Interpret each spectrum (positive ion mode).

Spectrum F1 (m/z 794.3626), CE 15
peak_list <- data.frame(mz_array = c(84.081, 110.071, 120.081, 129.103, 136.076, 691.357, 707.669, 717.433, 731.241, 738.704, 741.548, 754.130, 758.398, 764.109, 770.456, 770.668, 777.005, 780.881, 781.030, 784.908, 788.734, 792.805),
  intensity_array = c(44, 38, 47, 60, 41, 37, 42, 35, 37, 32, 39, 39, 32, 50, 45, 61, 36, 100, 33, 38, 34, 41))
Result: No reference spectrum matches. Formula: undetermined. The spectrum may be mixed. Elutes at 7.8 min.

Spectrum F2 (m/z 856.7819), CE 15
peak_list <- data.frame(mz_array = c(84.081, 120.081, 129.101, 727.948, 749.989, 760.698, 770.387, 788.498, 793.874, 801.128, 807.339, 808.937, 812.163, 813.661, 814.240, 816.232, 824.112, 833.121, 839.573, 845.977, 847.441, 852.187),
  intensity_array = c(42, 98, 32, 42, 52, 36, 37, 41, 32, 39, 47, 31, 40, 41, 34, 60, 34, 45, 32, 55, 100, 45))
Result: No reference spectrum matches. Formula: undetermined. The spectrum may be mixed. Elutes at 7.9 min.

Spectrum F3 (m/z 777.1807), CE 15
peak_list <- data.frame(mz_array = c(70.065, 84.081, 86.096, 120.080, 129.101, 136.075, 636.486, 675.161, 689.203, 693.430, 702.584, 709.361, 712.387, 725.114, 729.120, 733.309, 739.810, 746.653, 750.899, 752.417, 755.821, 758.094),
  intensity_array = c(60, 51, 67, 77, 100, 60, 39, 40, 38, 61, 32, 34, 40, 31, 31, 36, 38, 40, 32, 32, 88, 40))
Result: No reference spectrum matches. Formula: undetermined. The spectrum may be mixed. Elutes at 7.9 min.

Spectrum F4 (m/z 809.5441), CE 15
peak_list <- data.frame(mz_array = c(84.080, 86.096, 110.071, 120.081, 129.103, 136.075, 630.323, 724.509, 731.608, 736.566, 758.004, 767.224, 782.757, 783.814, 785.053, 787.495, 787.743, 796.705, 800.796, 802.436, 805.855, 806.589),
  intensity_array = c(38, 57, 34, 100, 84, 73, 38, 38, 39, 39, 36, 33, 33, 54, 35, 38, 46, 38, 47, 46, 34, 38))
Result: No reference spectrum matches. Formula: undetermined. The spectrum may be mixed. Elutes at 8.2 min.

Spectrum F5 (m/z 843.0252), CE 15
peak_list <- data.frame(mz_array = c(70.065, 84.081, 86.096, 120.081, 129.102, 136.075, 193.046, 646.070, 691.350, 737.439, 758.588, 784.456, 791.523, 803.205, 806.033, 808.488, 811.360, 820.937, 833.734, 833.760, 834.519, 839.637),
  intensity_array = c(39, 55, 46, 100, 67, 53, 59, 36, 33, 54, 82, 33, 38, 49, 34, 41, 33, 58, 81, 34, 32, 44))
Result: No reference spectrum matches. Formula: undetermined. The spectrum may be mixed. Elutes at 8.2 min.

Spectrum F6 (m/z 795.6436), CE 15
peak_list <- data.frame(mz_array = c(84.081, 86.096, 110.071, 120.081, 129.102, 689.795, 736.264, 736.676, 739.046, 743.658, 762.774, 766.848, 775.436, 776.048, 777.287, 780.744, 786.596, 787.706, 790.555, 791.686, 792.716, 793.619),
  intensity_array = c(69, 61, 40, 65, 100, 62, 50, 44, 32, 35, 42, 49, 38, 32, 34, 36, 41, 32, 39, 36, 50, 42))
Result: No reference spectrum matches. Formula: undetermined. The spectrum may be mixed. Elutes at 8.3 min.

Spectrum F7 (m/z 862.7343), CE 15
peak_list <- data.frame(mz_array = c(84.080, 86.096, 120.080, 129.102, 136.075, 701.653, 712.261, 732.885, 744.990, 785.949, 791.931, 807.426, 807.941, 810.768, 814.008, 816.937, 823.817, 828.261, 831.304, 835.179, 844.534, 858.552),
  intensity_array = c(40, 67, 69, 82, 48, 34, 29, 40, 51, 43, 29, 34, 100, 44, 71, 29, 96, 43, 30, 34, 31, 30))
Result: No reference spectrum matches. Formula: undetermined. The spectrum may be mixed. Elutes at 8.3 min.

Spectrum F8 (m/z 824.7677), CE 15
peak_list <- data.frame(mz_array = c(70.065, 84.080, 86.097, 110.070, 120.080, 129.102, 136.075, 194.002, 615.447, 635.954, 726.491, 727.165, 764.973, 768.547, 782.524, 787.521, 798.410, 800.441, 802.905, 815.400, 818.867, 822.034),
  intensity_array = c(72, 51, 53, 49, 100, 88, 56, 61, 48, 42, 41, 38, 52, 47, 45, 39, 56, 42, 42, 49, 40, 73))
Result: Best ion formula, uncertain: C51H102NO6+. Much of the strong signal is not assigned to this ion. The spectrum may be mixed. Elutes at 8.4 min.

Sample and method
Mass spectrometer: Waters SYNAPT G2-S
